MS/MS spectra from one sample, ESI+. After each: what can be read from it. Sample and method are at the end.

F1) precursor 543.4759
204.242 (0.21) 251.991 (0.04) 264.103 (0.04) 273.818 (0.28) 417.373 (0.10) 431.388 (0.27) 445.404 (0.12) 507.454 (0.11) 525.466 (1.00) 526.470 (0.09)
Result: No formula scored well. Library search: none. Observed at 1464 s.

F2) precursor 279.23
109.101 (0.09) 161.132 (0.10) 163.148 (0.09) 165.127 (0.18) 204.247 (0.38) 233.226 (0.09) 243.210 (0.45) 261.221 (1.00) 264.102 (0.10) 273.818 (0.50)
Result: Fragments with one fitting formula: 165.127 C11H17O+, 163.148 C12H19+, 161.132 C12H17+, 109.101 C8H13+. No formula scored well. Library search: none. Observed at 1491 s.

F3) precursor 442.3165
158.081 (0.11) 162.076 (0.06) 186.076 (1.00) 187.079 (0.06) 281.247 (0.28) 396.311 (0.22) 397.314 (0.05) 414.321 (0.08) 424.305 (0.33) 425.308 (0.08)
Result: Fragments with one fitting formula: 162.076 C6H12NO4+, 158.081 C7H12NO3+. No formula scored well. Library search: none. Observed at 1500 s.

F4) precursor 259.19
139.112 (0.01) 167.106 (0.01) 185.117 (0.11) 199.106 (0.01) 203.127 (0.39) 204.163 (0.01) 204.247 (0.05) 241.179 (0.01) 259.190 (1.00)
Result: No formula scored well. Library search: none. Observed at 1505 s.

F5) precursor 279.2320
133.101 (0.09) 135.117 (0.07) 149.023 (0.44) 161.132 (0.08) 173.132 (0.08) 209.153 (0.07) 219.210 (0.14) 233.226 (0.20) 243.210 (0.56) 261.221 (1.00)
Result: Fragments with one fitting formula: 161.132 C12H17+, 135.117 C10H15+, 133.101 C10H13+. No formula scored well. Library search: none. Observed at 1531 s.

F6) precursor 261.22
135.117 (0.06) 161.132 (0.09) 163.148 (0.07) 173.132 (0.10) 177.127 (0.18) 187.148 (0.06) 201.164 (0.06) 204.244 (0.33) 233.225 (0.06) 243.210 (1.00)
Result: Fragments with one fitting formula: 173.132 C13H17+, 163.148 C12H19+, 161.132 C12H17+, 135.117 C10H15+. No formula scored well. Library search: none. Observed at 1532 s.

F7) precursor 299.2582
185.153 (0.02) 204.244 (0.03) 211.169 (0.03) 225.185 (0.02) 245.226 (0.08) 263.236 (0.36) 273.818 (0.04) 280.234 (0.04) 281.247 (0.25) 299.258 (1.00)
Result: No formula scored well. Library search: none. Observed at 1538 s.

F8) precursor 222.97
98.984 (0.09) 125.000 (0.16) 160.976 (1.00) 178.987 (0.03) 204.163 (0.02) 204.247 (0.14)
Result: Probably not a sample metabolite as such: calcium adduct ion, CaC8H6NO2Cl+. Observed at 1562 s.

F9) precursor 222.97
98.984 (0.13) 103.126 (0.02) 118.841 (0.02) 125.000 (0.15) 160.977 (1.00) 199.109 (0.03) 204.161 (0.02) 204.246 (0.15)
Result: Probably not a sample metabolite as such: calcium adduct ion, CaC8H6NO2Cl+. Observed at 1567 s.

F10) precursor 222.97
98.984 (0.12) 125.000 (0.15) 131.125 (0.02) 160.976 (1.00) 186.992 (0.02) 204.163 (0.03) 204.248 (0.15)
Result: Probably not a sample metabolite as such: calcium adduct ion, CaC8H6NO2Cl+. Observed at 1572 s.

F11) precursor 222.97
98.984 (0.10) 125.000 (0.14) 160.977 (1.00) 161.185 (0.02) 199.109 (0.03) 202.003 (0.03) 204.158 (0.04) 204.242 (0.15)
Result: Probably not a sample metabolite as such: calcium adduct ion, CaC8H6NO2Cl+. Observed at 1577 s.

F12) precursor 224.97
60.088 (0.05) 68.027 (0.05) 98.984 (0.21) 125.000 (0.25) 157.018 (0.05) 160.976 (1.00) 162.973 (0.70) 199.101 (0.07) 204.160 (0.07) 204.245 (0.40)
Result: Likely inorganic or metal-containing ion. Observed at 1582 s.

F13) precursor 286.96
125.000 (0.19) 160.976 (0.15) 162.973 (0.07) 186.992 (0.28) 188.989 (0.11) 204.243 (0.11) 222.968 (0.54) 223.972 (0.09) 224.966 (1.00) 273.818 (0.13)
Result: Likely inorganic or metal-containing ion. Observed at 1586 s.

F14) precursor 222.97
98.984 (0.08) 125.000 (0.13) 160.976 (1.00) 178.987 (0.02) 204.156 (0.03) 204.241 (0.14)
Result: Probably not a sample metabolite as such: calcium adduct ion, CaC8H6NO2Cl+. Observed at 1590 s.

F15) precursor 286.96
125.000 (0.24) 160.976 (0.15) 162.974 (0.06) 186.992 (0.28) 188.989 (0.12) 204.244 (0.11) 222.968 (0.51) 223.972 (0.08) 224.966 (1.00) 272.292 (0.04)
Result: Likely inorganic or metal-containing ion. Observed at 1591 s.

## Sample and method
MS platform: LTQ Orbitrap
Study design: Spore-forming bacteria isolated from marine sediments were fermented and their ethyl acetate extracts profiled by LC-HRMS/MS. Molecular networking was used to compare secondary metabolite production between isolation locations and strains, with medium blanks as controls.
Medium: ISP-2 broth with sea salt
Method: LTQ Orbitrap positive mode
Run type: medium control
Project: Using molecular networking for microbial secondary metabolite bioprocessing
